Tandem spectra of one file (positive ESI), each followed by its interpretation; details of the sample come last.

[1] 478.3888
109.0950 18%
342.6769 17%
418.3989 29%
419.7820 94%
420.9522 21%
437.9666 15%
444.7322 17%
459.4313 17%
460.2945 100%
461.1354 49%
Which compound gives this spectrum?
Tentative composition C29H52NO4+. Some main peaks are unassigned, so the spectrum may be mixed. Elutes at 88.9 min.

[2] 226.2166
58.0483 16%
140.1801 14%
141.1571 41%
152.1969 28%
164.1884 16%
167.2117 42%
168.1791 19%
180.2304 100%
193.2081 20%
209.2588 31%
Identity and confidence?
Tentative composition C14H28NO+. This ion alone may not settle the call. Some main peaks are unassigned, so the spectrum may be mixed. Elutes at 88.9 min.

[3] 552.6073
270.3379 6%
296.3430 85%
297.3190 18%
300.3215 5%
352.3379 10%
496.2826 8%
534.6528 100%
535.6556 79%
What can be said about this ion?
Tentative composition C37H78NO+. A better scan would help confirm this. Elutes at 89.0 min.

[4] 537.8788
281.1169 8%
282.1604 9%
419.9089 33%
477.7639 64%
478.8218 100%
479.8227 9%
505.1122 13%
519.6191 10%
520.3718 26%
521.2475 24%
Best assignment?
Reads as inorganic or metal-containing ion. A better scan would help confirm this. Estimated probability 0.78. Elutes at 89.2 min.

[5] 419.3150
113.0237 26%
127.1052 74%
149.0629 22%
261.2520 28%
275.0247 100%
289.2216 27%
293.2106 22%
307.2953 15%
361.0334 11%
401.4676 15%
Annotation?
Tentative composition C26H43O4+. Some main peaks are unassigned, so the spectrum may be mixed. Elutes at 89.3 min.

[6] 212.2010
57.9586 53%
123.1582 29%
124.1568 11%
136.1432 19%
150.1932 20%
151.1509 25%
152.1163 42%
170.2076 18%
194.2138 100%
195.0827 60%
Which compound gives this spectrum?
Tentative composition C13H26NO+. A better scan would help confirm this. Some main peaks are unassigned, so the spectrum may be mixed. Elutes at 89.4 min.

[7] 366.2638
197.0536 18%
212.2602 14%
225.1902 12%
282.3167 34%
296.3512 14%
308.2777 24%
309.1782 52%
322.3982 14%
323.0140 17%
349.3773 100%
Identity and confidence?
Tentative composition C21H36NO4+. Some main peaks are unassigned, so the spectrum may be mixed. Elutes at 89.5 min.

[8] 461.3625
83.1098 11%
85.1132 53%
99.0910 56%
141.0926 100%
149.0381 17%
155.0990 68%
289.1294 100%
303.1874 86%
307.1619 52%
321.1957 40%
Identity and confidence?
Tentative composition C29H49O4+. This ion alone may not settle the call. Some main peaks are unassigned, so the spectrum may be mixed. Elutes at 89.5 min.

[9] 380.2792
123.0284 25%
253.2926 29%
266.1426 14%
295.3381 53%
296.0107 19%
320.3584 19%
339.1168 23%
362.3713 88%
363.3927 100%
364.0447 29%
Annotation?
Tentative composition C22H38NO4+. Some main peaks are unassigned, so the spectrum may be mixed. Elutes at 89.5 min.

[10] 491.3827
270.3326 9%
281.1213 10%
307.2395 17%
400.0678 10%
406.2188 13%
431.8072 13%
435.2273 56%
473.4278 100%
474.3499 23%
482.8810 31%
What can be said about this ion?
Tentative composition C29H51N2O4+. A better scan would help confirm this. Some main peaks are unassigned, so the spectrum may be mixed. Elutes at 89.7 min.

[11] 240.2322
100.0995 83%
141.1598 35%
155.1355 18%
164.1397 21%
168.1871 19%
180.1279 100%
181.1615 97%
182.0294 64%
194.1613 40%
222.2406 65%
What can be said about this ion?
Tentative composition C15H30NO+. A better scan would help confirm this. Some main peaks are unassigned, so the spectrum may be mixed. Elutes at 89.8 min.

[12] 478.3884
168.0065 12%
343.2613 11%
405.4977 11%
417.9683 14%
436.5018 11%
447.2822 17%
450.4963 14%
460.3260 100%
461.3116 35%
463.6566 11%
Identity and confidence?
Tentative composition C29H52NO4+. Some main peaks are unassigned, so the spectrum may be mixed. Elutes at 89.9 min.

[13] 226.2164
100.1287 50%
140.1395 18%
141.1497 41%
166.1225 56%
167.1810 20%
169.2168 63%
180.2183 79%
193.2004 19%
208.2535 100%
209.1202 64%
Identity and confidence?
Tentative composition C14H28NO+. This ion alone may not settle the call. Some main peaks are unassigned, so the spectrum may be mixed. Elutes at 89.9 min.

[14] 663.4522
439.2030 12% = C26H32O4P+
495.2654 100% = C30H40O4P+
551.3285 70% = C34H48O4P+
607.3914 20% = C38H56O4P+ (loss of C4H8)
663.4503 3% = precursor
What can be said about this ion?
[M+H]+ of C42H63O4P; probably Tris(2,4-di-tert-butylphenyl)phosphate, CC(C)(C)c1ccc(OP(=O)(Oc2ccc(C(C)(C)C)cc2C(C)(C)C)Oc2ccc(C(C)(C)C)cc2C(C)(C)C)c(C(C)(C)C)c1 or a near isomer. Likely class: Organic phosphoric acids and derivatives. Estimated probability 0.75. Elutes at 90.0 min.
Ranked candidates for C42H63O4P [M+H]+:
  Tris(2,4-di-tert-butylphenyl)phosphate, CC(C)(C)c1ccc(OP(=O)(Oc2ccc(C(C)(C)C)cc2C(C)(C)C)Oc2ccc(C(C)(C)C)cc2C(C)(C)C)c(C(C)(C)C)c1 0.43
  tris(3,5-ditert-butylphenyl) phosphate, CC(C)(C)c1cc(OP(=O)(Oc2cc(C(C)(C)C)cc(C(C)(C)C)c2)Oc2cc(C(C)(C)C)cc(C(C)(C)C)c2)cc(C(C)(C)C)c1 0.04
  something else 0.53

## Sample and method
Organism: Homo sapiens
Mass spectrometer: LTQ Orbitrap Velos
Preparation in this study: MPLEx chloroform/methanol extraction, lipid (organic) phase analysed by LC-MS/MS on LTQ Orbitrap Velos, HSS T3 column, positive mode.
Sample: time: 24 h; method: lipidomics, positive mode, HSS T3 column, LTQ Orbitrap Velos; treatment: mock infection; extract: MPLEx chloroform phase (lipids); material: primary human microvascular endothelial cells
Study: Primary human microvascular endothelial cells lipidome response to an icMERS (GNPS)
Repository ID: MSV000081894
